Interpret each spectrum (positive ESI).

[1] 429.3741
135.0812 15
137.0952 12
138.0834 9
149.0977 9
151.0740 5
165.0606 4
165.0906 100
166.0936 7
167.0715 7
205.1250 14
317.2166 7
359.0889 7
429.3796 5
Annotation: Ion formula C29H49O2+; adduct and structure open. This scan alone may not settle the call. It comes off at 6.6 min.

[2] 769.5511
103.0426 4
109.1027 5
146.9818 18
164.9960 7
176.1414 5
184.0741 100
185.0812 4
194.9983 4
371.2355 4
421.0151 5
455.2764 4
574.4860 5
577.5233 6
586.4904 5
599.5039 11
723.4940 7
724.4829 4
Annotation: Best ion formula, uncertain: C43H79NO8P+. It comes off at 7.1 min.

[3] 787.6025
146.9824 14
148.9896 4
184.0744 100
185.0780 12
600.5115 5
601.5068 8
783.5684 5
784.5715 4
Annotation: Ion formula C44H85NO8P+; adduct and structure open. The selected precursor is its M+1 isotope peak. It comes off at 7.2 min.

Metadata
Species: Mus musculus
Mass spectrometer: impact
Sample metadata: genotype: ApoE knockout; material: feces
Project: ApoE-Knockout Mice Hypoxia Antibiotics
Keywords: Fecal, Mouse, Hypoxia
Accession: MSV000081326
